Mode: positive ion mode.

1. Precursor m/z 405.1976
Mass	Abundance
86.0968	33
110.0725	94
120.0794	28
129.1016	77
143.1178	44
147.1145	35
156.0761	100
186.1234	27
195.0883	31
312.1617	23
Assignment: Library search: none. No formula scored well. By mass alone: 86.0968 C5H12N+. RT = 222 s

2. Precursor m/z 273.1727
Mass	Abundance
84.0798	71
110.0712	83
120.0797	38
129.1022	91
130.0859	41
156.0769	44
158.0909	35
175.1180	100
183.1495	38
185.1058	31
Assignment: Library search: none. No formula scored well. By mass alone: 84.0798 C5H10N+. RT = 222 s

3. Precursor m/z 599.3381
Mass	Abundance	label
129.1020	20	C6H13N2O+
141.1029	44	C7H13N2O+
169.0985	100
201.1267	41	C14H17O+
203.1437	22	C14H19O+
229.1249	25
282.1689	19
282.1883	23
326.1731	24	C20H24NO3+
371.2393	31
Assignment: Ion C27H47N6O9+, likely [M+H]+ of C27H46N6O9; structure open. Likely class: Polypeptides. This scan alone may not settle the call. (p = 0.91). RT = 228 s

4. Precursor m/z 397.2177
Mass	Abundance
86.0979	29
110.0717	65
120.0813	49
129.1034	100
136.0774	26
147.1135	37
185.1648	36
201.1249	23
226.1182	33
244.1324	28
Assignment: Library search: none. No formula scored well. By mass alone: 120.0813 C8H10N+. RT = 228 s

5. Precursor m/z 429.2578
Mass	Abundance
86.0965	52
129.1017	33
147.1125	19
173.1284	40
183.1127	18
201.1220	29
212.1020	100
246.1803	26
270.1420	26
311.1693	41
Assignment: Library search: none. Formula candidates: C21H37N2O7+ (93% of fragment height). By mass alone: 86.0965 C5H12N+. RT = 227 s

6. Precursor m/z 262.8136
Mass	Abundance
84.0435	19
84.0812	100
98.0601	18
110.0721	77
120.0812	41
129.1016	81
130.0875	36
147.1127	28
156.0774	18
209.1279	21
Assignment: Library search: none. No formula scored well. RT = 226 s

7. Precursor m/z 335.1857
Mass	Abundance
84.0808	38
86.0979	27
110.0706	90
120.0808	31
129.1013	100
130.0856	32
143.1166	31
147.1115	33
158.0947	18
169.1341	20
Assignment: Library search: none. No formula scored well. By mass alone: 169.1341 C9H17N2O+, 147.1115 C6H15N2O2+, 120.0808 C8H10N+, 84.0808 C5H10N+. RT = 222 s

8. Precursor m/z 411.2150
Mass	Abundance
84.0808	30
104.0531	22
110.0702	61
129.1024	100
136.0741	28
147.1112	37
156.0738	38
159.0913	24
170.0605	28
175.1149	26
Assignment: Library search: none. No formula scored well. By mass alone: 147.1112 C6H15N2O2+, 84.0808 C5H10N+. RT = 226 s

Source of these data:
Source: Mus musculus
MS platform: maXis
Sample: treatment: vehicle gavage; extract: methanol-water (7:3); background: antibiotic treated (ampicillin, vancomycin, neomycin, metronidazole); health: healthy; method: C18 reverse phase, ESI positive, maXis Impact HD; material: duodenum
Project: Antibiotic Mice All Tissue
Repository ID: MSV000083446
